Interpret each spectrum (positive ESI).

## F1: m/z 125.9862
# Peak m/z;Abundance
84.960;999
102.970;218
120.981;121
Probably not a sample metabolite as such: calcium adduct ion, CaC3H4NO2+. RT = 5.2 min

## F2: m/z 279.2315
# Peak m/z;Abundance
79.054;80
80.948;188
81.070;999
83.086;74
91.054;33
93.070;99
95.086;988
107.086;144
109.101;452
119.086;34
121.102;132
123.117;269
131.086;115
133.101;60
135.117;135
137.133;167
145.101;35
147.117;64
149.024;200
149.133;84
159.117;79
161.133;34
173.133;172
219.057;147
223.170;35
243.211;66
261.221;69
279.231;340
Likely the lipid FA 18:3 (C18H30O2, [M+H]+). RT = 5.2 min.
Peaks:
  79.054 = C6H7+
  81.070 = C6H9+ (C12H22O2 lost)
  83.086 = C6H11+ (C12H20O2 lost)
  93.070 = C7H9+ (C11H22O2 lost)
  95.086 = C7H11+ (C11H20O2 lost)
  107.086 = C8H11+ (C10H20O2 lost)
  109.101 = C8H13+ (C10H18O2 lost)
  121.102 = C9H13+ (C9H18O2 lost)
  123.117 = C9H15+ (C9H16O2 lost)
  131.086 = C10H11+ (C8H20O2 lost)
  133.101 = C10H13+ (C8H18O2 lost)
  135.117 = C10H15+ (C8H16O2 lost)
  137.133 = C10H17+ (C8H14O2 lost)
  147.117 = C11H15+ (C7H16O2 lost)
  149.133 = C11H17+ (C7H14O2 lost)
  243.211 = C18H27+ (2 H2O lost)
  261.221 = C18H29O+ (H2O lost)
  279.231 = C18H31O2+ precursor

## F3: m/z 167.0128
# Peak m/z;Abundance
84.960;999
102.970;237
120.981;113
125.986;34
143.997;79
Reads as inorganic or metal-containing ion. RT = 5.2 min

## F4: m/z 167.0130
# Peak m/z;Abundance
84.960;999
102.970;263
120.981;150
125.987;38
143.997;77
Reads as inorganic or metal-containing ion. RT = 5.3 min

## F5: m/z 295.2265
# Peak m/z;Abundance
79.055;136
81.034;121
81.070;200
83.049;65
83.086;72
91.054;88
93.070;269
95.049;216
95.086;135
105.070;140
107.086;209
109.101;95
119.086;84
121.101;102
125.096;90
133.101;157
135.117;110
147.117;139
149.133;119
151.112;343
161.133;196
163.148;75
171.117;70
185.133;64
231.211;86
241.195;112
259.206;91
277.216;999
Tentatively the lipid FA 18:3;O (C18H30O3, [M+H]+). RT = 5.4 min.
Peaks:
  79.055 = C6H7+
  81.034 = C5H5O+
  81.070 = C6H9+
  83.049 = C5H7O+
  83.086 = C6H11+
  91.054 = C7H7+
  93.070 = C7H9+
  95.049 = C6H7O+
  95.086 = C7H11+
  105.070 = C8H9+ (C10H22O3 lost)
  107.086 = C8H11+ (C10H20O3 lost)
  109.101 = C8H13+ (C10H18O3 lost)
  119.086 = C9H11+ (C9H20O3 lost)
  121.101 = C9H13+ (C9H18O3 lost)
  125.096 = C8H13O+ (C10H18O2 lost)
  133.101 = C10H13+ (C8H18O3 lost)
  135.117 = C10H15+ (C8H16O3 lost)
  147.117 = C11H15+ (C7H16O3 lost)
  149.133 = C11H17+ (C7H14O3 lost)
  151.112 = C10H15O+ (C8H16O2 lost)
  161.133 = C12H17+ (C6H14O3 lost)
  163.148 = C12H19+ (C6H12O3 lost)
  231.211 = C17H27+ (CH2O2 + H2O lost)
  241.195 = C18H25+ (3 H2O lost)
  259.206 = C18H27O+ (2 H2O lost)
  277.216 = C18H29O2+ (H2O lost)

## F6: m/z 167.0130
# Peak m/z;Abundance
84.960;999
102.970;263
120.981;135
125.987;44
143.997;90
Reads as inorganic or metal-containing ion. RT = 5.4 min

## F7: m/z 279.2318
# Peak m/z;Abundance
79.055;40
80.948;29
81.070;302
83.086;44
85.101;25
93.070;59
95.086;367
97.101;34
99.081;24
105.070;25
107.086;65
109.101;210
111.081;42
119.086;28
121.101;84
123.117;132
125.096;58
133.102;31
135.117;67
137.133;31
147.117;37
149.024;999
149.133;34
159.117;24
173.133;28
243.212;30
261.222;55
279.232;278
Composition C18H31O2+; not identified further. Likely class: Fatty Acyls. RT = 5.5 min.
Peaks:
  81.070 = C6H9+ (C12H22O2 lost)
  83.086 = C6H11+ (C12H20O2 lost)
  93.070 = C7H9+ (C11H22O2 lost)
  95.086 = C7H11+ (C11H20O2 lost)
  107.086 = C8H11+ (C10H20O2 lost)
  109.101 = C8H13+ (C10H18O2 lost)
  111.081 = C7H11O+ (C11H20O lost)
  121.101 = C9H13+ (C9H18O2 lost)
  123.117 = C9H15+ (C9H16O2 lost)
  125.096 = C8H13O+ (C10H18O lost)
  135.117 = C10H15+ (C8H16O2 lost)
  261.222 = C18H29O+ (H2O lost)
  279.232 = C18H31O2+ precursor

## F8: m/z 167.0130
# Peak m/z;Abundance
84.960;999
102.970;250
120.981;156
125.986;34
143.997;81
Reads as inorganic or metal-containing ion. RT = 5.5 min

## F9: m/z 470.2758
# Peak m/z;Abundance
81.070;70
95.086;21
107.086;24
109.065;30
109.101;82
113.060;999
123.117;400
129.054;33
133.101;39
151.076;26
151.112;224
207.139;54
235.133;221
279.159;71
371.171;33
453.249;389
Ion C24H40NO8+, likely [M+NH4]+ of C24H36O8; structure open. RT = 5.5 min.
Peaks:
  81.070 = C6H9+
  109.101 = C8H13+
  113.060 = C6H9O2+
  123.117 = C9H15+
  151.112 = C10H15O+
  207.139 = C13H19O2+
  235.133 = C14H19O3+
  279.159 = C16H23O4+ (C8H17NO4 lost)
  453.249 = C24H37O8+ (NH3 lost)

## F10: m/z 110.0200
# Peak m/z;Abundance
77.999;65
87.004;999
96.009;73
Probably not a sample metabolite as such: magnesium adduct ion, MgC2H4N3O+. A better scan would help confirm this. RT = 5.6 min

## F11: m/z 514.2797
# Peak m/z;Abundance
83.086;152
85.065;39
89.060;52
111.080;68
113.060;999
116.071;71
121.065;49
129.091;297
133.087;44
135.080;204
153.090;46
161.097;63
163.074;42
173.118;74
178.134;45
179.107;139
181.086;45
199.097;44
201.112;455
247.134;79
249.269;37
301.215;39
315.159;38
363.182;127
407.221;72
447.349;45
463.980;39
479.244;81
[M+NH4]+ of C29H36O7; probably C=C(C)C(=O)OCCOCCOc1ccc(C(C)(C)c2ccc(OCCOC(=O)C(=C)C)cc2)cc1 or a near isomer. Likely class: Benzene and substituted derivatives. RT = 5.7 min.
Peaks:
  83.086 = C6H11+
  111.080 = C7H11O+
  113.060 = C6H9O2+
  121.065 = C8H9O+
  129.091 = C7H13O2+
  135.080 = C9H11O+
  161.097 = C11H13O+
  173.118 = C9H17O3+
  179.107 = C11H15O2+
  181.086 = C10H13O3+
  199.097 = C10H15O4+
  201.112 = C10H17O4+
  247.134 = C15H19O3+
  363.182 = C20H27O6+ (C9H13NO lost)
  407.221 = C26H31O4+ (C3H9NO3 lost)
  479.244 = C29H35O6+ (H2O + NH3 lost)
Ranked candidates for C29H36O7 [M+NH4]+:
  43% C=C(C)C(=O)OCCOCCOc1ccc(C(C)(C)c2ccc(OCCOC(=O)C(=C)C)cc2)cc1
  13% C=C(C)C(=O)OCCOCCOc1ccc(C(C)(C)c2ccc(OCC(O)C(=O)C(=C)C)cc2)cc1
  4% C=C(C)C(=O)OCCOc1ccc(C(C)(C)c2ccc(OCCOCC(O)C(=O)C(=C)C)cc2)cc1
  40% none of these

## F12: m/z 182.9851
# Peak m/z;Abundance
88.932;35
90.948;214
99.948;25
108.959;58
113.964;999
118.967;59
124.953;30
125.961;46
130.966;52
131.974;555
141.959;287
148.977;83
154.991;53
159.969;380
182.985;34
Probably not a sample metabolite as such: iron adduct ion, FeC5H7N2O2+. RT = 5.7 min

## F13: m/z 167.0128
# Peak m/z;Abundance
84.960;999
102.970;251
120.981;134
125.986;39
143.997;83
Reads as inorganic or metal-containing ion. RT = 5.8 min

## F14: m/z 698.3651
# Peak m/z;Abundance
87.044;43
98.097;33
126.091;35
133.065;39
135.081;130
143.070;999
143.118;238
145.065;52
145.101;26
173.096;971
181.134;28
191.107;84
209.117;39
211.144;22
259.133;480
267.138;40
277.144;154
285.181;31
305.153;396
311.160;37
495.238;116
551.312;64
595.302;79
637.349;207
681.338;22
Ion formula probably C37H52N3O10+. RT = 5.8 min.
Peaks:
  87.044 = C4H7O2+
  135.081 = C9H11O+
  143.070 = C7H11O3+
  143.118 = C7H15N2O+
  145.065 = C10H9O+
  173.096 = C12H13O+
  191.107 = C12H15O2+
  259.133 = C16H19O3+
  267.138 = C18H19O2+
  277.144 = C16H21O4+
  305.153 = C21H21O2+
  495.238 = C29H35O7+
  551.312 = C32H43N2O6+ (C5H9NO4 lost)
  595.302 = C33H43N2O8+ (C4H9NO2 lost)
  637.349 = C36H49N2O8+ (CH3NO2 lost)

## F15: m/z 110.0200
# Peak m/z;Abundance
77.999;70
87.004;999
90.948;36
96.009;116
Probably not a sample metabolite as such: magnesium adduct ion, MgC2H4N3O+. RT = 5.9 min

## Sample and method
Organism: Homo sapiens
Acquired on: Q Exactive
Sample metadata: clinical group: no disease reported; method: C18 reverse phase, ESI positive, Q Exactive; material: tooth powder; extract: methanol-water (1:1)
Project: phase2 1000 teeth
Repository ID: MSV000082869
